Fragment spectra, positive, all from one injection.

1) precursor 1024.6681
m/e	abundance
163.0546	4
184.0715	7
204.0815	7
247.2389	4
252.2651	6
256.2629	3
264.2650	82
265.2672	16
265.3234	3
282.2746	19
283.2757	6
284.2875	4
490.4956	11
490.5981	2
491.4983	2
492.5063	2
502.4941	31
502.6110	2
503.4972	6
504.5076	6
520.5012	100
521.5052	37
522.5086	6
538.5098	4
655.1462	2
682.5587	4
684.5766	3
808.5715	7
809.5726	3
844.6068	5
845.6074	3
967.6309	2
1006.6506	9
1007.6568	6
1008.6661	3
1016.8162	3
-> The ion is C52H98NO18+. Much of the strong signal is not assigned to this ion. RT 616 s.

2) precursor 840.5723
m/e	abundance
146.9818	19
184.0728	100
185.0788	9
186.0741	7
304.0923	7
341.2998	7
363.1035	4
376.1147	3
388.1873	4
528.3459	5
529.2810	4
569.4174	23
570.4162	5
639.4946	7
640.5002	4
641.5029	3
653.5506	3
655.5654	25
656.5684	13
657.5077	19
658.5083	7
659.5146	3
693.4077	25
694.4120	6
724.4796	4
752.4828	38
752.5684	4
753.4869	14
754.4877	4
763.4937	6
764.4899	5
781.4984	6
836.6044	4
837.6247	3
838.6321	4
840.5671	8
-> Tentatively the lipid PC 38:5;O2 (C46H82NO10P, [M+H]+). RT 662 s.
Annotated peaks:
186.0741 = C8H12NO4+
304.0923 = C12H19NO6P+
528.3459 = C28H51NO6P+
655.5654 = C43H75O4+ (loss of C3H8NO6P)
656.5684 = C39H79NO4P+ (loss of C7H4O6)
752.4828 = C41H71NO9P+ (loss of C5H12O)
781.4984 = C43H74O10P+ (loss of C3H9N)
840.5671 = C46H83NO10P+ (precursor)

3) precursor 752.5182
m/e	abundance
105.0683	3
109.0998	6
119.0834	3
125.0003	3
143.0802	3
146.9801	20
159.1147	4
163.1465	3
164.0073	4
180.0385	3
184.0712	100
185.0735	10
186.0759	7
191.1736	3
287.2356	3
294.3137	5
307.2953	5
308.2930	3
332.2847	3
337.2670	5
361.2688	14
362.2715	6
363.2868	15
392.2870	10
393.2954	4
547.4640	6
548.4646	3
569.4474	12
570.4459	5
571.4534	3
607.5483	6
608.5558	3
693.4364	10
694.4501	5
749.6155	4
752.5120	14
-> Likely formula C42H74NO8P ([M+H]+, ion C42H75NO8P+). RT 681 s.
Annotated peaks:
109.0998 = C8H13+
294.3137 = C20H40N+
363.2868 = C23H39O3+
393.2954 = C24H41O4+
752.5120 = C42H75NO8P+ (precursor)

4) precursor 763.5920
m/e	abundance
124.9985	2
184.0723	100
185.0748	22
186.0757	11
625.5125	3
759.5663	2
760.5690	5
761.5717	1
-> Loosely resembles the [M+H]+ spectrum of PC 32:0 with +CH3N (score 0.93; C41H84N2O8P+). RT 735 s.

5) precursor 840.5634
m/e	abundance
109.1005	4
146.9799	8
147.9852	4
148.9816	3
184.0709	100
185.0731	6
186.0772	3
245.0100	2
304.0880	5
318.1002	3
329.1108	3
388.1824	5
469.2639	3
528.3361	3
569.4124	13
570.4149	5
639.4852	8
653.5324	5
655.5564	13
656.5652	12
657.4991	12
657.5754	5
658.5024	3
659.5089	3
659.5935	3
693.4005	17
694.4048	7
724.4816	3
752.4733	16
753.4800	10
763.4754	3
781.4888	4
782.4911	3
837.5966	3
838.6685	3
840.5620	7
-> Tentative composition C44H84NNaO10P+. Another ion of the same compound would help confirm this. RT 660 s.
Annotated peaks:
146.9799 = C2H5NaO4P+
639.4852 = C41H68O3P+
656.5652 = C37H80NNaO4P+ (loss of C7H4O6)
840.5620 = C44H84NNaO10P+ (precursor)

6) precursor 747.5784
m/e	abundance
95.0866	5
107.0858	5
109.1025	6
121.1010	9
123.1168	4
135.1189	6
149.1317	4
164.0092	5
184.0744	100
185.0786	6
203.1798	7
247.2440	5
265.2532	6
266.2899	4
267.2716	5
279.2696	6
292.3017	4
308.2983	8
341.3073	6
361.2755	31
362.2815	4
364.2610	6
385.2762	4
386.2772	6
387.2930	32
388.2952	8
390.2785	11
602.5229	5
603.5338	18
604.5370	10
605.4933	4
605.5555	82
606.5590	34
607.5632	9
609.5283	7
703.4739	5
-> Low-mass fragments fit 121.1010 C9H13+, 107.0858 C8H11+. RT 745 s.

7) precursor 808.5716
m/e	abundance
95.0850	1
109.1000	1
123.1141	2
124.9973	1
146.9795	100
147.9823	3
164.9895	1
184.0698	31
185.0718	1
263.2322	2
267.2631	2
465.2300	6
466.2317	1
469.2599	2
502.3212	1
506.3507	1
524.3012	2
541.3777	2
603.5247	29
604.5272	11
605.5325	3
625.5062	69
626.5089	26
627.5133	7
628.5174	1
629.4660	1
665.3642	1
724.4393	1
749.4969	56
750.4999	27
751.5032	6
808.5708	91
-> Tentative composition C42H83NO11P+. A better scan would help confirm this. RT 611 s.
Ranked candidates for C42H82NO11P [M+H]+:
CCCCCCCCCCCCCCCC(=O)OCC(COP(=O)([O-])OCC[N+](C)(C)C)OC(=O)CCCCCCCC1OOC(CCCCCCCC)O1 (28%)
none of these (72%)
Annotated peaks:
146.9795 = C3HNO6+•
749.4969 = C39H74O11P+ (loss of C3H9N)
808.5708 = C42H83NO11P+ (precursor)

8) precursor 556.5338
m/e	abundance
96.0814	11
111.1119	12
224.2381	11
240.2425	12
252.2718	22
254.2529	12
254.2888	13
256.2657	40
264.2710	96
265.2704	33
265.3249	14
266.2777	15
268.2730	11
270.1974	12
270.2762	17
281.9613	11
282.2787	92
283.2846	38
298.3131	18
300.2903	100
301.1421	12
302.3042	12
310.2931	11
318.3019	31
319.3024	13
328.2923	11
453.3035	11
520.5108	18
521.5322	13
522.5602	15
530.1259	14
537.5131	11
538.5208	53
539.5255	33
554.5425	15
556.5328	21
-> Precursor loses H2O to 538.5208, 2 H2O to 520.5108. Low-mass fragments fit 96.0814 C6H10N+. RT 744 s.

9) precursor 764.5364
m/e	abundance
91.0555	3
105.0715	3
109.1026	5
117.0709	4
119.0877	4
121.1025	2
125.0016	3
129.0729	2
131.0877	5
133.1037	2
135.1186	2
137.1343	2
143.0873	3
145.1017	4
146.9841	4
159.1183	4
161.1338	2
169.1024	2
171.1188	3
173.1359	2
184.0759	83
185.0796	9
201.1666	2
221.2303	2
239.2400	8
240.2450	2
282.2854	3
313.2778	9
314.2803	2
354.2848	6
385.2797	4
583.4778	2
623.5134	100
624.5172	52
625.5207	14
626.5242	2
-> Tentative composition C40H79NO10P+. A better scan would help confirm this. RT 712 s.
Annotated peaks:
623.5134 = C38H72O4P+ (loss of C2H7NO6)
624.5172 = C37H70NO6+ (loss of C3H9O4P)

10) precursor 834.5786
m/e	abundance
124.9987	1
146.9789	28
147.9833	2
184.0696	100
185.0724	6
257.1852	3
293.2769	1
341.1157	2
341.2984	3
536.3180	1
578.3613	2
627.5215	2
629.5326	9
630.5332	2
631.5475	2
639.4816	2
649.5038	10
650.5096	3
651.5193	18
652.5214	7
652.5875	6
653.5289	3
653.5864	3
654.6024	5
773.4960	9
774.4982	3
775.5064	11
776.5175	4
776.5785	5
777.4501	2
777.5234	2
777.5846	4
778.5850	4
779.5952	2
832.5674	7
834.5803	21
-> Tentative composition C44H85NO11P+. A better scan would help confirm this. RT 610 s.

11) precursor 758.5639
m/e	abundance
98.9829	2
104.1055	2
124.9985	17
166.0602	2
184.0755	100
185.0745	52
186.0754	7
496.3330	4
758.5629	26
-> Tentatively the lipid PC 34:2 (C42H80NO8P, [M+H]+). RT 733 s.
Annotated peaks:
124.9985 = C2H6O4P+
758.5629 = C42H81NO8P+ (precursor)

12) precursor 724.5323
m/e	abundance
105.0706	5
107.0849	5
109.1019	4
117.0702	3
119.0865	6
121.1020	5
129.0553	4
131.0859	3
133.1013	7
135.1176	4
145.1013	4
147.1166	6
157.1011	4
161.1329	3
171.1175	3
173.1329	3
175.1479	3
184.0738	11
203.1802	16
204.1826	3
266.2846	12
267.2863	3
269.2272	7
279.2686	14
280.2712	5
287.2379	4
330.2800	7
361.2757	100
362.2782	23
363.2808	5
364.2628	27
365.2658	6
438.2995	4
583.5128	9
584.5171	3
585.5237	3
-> Low-mass fragments fit 147.1166 C11H15+, 133.1013 C10H13+. RT 742 s.

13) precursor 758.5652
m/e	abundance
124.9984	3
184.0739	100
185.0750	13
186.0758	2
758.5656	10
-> Tentatively the lipid PC 34:2 (C42H80NO8P, [M+H]+). RT 728 s.

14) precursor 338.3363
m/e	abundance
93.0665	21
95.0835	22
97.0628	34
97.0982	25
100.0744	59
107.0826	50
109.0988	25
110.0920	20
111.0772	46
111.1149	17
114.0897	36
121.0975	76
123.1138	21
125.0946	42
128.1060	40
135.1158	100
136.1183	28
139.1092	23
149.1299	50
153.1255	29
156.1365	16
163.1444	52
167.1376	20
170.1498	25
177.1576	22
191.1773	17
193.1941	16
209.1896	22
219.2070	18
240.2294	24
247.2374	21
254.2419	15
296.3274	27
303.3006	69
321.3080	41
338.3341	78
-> Precursor loses NH3 to 321.3080. Low-mass fragments fit 135.1158 C10H15+. RT 631 s.

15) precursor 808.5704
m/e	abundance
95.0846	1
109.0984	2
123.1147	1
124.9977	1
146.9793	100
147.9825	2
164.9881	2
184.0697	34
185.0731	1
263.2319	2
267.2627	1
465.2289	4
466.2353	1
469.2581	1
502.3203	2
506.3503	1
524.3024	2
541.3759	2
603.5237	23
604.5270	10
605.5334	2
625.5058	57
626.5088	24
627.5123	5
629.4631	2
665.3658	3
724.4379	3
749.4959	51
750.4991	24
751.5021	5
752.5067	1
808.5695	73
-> Tentative composition C42H83NO11P+. A better scan would help confirm this. RT 609 s.
Ranked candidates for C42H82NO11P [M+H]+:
CCCCCCCCCCCCCCCC(=O)OCC(COP(=O)([O-])OCC[N+](C)(C)C)OC(=O)CCCCCCCC1OOC(CCCCCCCC)O1 (28%)
none of these (72%)
Annotated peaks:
146.9793 = C3HNO6+•
749.4959 = C39H74O11P+ (loss of C3H9N)
808.5695 = C42H83NO11P+ (precursor)

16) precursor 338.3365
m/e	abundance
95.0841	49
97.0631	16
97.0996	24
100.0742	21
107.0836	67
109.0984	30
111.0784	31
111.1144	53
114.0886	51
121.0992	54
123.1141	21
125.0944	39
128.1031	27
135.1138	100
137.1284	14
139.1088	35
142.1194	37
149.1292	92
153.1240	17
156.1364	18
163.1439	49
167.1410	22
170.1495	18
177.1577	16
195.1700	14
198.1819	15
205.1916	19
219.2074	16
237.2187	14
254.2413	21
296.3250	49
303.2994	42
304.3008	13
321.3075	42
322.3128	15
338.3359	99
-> Precursor loses H2O + NH3 to 303.2994, C2H2O to 296.3250. Low-mass fragments fit 97.0996 C7H13+. RT 633 s.

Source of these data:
Sample origin: Homo sapiens
Acquired on: maXis
Study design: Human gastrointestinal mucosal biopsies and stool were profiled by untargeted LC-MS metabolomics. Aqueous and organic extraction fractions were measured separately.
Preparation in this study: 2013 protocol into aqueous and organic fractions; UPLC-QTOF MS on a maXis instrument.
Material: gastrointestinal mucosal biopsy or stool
Method: organic extract, maXis
Dataset: Human dataset
